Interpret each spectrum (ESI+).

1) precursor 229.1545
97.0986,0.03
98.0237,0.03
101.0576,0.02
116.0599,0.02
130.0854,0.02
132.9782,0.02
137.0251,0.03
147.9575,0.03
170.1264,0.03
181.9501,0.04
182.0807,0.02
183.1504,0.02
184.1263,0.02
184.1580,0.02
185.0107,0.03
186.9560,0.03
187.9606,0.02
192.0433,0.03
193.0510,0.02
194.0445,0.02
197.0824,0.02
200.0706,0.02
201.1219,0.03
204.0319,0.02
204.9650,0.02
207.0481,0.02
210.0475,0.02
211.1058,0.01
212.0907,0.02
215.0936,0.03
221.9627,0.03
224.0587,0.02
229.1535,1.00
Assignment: Tentative composition C11H21N2O3+. A better scan would help confirm this. It comes off at 62 s.

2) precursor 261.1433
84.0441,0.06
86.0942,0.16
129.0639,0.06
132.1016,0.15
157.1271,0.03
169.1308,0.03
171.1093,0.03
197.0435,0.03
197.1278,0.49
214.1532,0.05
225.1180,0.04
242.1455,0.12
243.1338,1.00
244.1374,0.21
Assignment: Ion C11H21N2O5+, likely [M+H]+ of C11H20N2O5; structure open. Likely class: Carboxylic acids and derivatives. A better scan would help confirm this. Estimated probability 0.89. It comes off at 53 s.
Peak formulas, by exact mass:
84.0441 C4H6NO+
132.1016 C6H14NO2+
197.1278 C10H17N2O2+
243.1338 C11H19N2O4+
Possible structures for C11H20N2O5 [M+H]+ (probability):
gamma-Glutamylleucine, CC(C)CC(NC(=O)CCC(N)C(=O)O)C(=O)O, p=0.26
Glu-Leu, CC(C)CC(NC(=O)C(N)CCC(=O)O)C(=O)O, p=0.06
gamma-Glu-Ile, CCC(C)C(NC(=O)CCC(N)C(=O)O)C(=O)O, p=0.03
none of these, p=0.65

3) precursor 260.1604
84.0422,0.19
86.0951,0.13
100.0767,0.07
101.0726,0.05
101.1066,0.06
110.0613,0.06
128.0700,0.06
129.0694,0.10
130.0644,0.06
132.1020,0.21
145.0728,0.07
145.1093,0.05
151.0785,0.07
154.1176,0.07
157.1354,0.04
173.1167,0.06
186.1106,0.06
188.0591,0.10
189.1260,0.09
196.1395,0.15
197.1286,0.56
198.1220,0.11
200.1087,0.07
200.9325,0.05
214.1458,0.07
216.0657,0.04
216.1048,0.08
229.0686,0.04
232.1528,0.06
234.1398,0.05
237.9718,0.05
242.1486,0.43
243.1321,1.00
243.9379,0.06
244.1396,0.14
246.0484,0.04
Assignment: Ion C11H22N3O4+, likely [M+H]+ of C11H21N3O4; structure open. Likely class: Carboxylic acids and derivatives. Estimated probability 0.78. It comes off at 49 s.
Peak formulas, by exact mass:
86.0951 C5H12N+
101.1066 C5H13N2+
128.0700 C6H10NO2+
129.0694 C10H9+
130.0644 C9H8N+
132.1020 C6H14NO2+
173.1167 C9H17O3+
197.1286 C10H17N2O2+
242.1486 C11H20N3O3+
243.1321 C11H19N2O4+
Possible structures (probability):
Pyroglutamylleucine, CC(C)CC(NC(=O)C1CCC(=O)N1)C(=O)O as [M+NH4]+, p=0.13
CC(C)CC(NC(=O)CCC(N)C(N)=O)C(=O)O as [M+H]+ (in silico), p=0.05
Gln-Leu, CC(C)CC(NC(=O)C(N)CCC(N)=O)C(=O)O as [M+H]+, p=0.03
none of these, p=0.79

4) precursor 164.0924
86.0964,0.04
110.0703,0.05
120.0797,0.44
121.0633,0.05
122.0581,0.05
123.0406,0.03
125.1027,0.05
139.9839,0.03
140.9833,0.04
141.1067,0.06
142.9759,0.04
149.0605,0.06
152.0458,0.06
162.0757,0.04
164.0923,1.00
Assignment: Small ions: 162.0757 C6H12NO4+, 120.0797 C8H10N+, 110.0703 C5H8N3+, 86.0964 C5H12N+. It comes off at 35 s.

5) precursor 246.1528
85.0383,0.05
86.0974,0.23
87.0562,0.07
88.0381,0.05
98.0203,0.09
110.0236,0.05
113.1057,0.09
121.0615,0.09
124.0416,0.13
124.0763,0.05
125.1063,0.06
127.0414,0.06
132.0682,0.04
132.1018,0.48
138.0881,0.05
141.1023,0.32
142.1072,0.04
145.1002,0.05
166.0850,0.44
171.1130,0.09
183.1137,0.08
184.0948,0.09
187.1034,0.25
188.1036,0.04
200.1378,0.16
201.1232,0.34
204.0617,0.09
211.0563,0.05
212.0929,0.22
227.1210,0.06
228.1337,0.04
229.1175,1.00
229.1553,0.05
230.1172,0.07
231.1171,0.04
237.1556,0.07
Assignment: Small ions: 132.1018 C6H14NO2+. It comes off at 46 s.

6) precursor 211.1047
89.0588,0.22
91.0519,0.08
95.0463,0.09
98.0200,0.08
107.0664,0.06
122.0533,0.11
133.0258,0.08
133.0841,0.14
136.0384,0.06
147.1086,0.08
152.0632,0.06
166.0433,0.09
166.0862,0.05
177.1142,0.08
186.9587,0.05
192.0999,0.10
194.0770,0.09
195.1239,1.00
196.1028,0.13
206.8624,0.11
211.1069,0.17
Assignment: Tentative composition C8H16N2NaO3+. This ion alone may not settle the call. It comes off at 51 s.

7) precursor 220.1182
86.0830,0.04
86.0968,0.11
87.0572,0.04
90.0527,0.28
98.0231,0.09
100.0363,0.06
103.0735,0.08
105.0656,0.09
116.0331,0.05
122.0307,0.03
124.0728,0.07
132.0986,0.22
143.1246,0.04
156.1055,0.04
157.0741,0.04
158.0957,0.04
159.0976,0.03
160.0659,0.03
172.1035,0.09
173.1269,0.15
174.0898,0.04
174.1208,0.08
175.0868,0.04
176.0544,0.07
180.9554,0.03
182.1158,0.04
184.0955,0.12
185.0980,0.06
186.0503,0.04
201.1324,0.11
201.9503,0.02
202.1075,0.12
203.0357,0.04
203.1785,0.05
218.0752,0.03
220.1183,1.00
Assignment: Composition C9H18NO5+; not identified further. It comes off at 50 s.

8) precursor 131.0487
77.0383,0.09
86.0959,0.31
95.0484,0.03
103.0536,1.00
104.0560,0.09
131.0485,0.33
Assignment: Mass differences fit CO to 103.0536. Small ions: 103.0536 C8H7+, 77.0383 C6H5+. It comes off at 39 s.

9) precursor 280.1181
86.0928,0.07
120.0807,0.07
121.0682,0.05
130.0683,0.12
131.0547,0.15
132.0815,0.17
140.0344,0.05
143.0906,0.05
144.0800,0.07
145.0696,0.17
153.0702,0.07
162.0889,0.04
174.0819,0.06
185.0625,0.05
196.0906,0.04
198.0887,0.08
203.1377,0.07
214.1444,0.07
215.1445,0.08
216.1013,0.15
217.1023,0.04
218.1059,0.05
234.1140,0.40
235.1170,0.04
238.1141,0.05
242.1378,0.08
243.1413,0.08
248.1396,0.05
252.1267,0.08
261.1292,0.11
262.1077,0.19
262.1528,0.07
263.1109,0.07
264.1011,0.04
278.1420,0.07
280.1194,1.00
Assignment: Mass differences fit H2O to 262.1077, CH2O2 + H2O to 216.1013. Small ions: 144.0800 C10H10N+, 120.0807 C8H10N+. It comes off at 50 s.

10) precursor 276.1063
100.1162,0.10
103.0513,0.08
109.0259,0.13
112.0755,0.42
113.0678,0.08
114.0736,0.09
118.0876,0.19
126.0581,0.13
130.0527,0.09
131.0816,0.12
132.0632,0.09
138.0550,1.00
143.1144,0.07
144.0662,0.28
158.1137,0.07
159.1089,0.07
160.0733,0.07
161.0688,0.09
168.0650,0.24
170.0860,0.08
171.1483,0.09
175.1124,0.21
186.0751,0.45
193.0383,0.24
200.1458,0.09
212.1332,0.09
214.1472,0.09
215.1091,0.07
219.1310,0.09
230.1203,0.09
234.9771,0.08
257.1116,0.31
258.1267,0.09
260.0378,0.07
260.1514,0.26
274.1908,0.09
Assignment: Tentative composition C11H18NO7+. A better scan would help confirm this. Estimated probability 0.83. It comes off at 34 s.
Peak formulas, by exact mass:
112.0755 C6H10NO+
138.0550 C7H8NO2+
168.0650 C8H10NO3+
186.0751 C8H12NO4+
Possible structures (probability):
N-Acetylmuramic Acid, CC(=O)NC1C(O)OC(CO)C(O)C1OC(C)C(=O)O as [M+H-H2O]+, p=0.30
(5-acetamido-3,4,6-trihydroxyoxan-2-yl)methyl prop-2-enoate, C=CC(=O)OCC1OC(O)C(NC(C)=O)C(O)C1O as [M+H]+, p=0.03
none of these, p=0.67

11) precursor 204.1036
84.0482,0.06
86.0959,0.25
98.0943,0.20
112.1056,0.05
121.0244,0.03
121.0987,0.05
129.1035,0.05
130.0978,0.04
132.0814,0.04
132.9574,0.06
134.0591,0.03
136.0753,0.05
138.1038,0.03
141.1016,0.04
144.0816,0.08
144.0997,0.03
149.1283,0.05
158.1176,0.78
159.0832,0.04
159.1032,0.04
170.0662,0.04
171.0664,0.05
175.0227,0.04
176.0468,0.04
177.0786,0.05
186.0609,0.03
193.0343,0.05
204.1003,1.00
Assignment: Mass differences fit C2H4O2 to 144.0816. Small ions: 158.1176 C8H16NO2+, 141.1016 C7H13N2O+, 86.0959 C5H12N+. It comes off at 35 s.

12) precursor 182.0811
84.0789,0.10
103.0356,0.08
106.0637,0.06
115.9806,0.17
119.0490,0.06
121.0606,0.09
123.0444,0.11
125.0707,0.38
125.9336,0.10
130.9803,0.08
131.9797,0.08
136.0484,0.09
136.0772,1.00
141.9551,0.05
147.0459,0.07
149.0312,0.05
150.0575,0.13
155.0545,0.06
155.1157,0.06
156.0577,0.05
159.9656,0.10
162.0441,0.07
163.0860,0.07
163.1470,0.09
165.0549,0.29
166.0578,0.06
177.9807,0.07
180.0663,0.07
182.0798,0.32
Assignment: Composition C9H12NO3+; not identified further. It comes off at 34 s.

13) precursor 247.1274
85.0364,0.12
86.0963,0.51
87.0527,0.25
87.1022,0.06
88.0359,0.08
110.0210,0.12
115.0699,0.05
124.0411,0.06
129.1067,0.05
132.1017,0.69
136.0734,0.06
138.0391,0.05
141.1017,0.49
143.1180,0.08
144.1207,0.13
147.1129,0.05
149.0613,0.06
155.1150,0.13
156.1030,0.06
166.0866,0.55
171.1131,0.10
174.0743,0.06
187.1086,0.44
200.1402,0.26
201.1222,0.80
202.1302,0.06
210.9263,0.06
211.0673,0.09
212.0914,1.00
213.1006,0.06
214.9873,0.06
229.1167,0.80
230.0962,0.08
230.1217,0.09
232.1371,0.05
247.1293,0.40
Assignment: [M+H]+ of C10H18N2O5; a weak lead is aspartylleucine, CC(C)CC(NC(=O)C(N)CC(=O)O)C(=O)O or something close to it. Likely class: Carboxylic acids and derivatives. Estimated probability 0.59. It comes off at 47 s.
Peak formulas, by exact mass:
86.0963 C5H12N+
132.1017 C6H14NO2+
138.0391 C3H8NO5+
141.1017 C7H13N2O+
143.1180 C7H15N2O+
147.1129 C6H15N2O2+
166.0866 C9H12NO2+
171.1131 C8H15N2O2+
201.1222 C9H17N2O3+
212.0914 C10H14NO4+
229.1167 C10H17N2O4+
247.1293 C10H19N2O5+ (precursor)
Possible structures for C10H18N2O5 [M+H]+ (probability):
aspartylleucine, CC(C)CC(NC(=O)C(N)CC(=O)O)C(=O)O, p=0.59
Asp-Ile, CCC(C)C(NC(=O)C(N)CC(=O)O)C(=O)O, p=0.11
none of these, p=0.30

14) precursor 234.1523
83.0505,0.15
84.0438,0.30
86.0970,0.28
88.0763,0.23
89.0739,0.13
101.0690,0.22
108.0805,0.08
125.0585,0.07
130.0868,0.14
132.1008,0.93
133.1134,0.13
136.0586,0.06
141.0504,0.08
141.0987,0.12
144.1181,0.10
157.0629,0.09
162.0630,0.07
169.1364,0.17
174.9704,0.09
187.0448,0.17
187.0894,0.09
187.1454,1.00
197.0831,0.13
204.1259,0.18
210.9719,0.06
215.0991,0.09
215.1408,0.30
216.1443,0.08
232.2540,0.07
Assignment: No annotation. It comes off at 53 s.

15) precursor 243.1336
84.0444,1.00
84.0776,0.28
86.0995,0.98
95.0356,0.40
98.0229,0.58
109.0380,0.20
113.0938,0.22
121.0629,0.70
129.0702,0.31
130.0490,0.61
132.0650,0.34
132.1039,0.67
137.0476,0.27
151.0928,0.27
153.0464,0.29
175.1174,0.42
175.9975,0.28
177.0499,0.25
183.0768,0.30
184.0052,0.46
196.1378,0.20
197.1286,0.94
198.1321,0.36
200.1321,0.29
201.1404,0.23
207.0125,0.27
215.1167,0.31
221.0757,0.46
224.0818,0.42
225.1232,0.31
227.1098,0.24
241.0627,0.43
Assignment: Ion C11H19N2O4+, likely [M+H]+ of C11H18N2O4; structure open. It comes off at 52 s.

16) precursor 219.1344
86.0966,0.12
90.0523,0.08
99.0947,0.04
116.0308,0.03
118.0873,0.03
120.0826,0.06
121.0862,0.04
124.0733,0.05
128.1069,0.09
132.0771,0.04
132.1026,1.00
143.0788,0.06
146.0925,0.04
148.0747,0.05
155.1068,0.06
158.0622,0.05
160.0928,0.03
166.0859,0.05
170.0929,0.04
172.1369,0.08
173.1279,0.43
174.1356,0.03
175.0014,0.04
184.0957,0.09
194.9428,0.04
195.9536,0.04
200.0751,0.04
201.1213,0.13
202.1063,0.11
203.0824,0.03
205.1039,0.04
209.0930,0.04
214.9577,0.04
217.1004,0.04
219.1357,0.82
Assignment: Mass differences fit NH3 to 202.1063, CH2O2 to 173.1279. Small ions: 173.1279 C8H17N2O2+, 155.1068 C9H15O2+, 128.1069 C7H14NO+, 86.0966 C5H12N+. It comes off at 47 s.

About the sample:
Organism: Homo sapiens
Mass spectrometer: maXis
Study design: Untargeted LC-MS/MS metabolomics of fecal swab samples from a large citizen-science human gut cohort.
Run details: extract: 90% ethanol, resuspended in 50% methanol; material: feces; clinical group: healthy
Project: AmericanGut3K dataset
Accession: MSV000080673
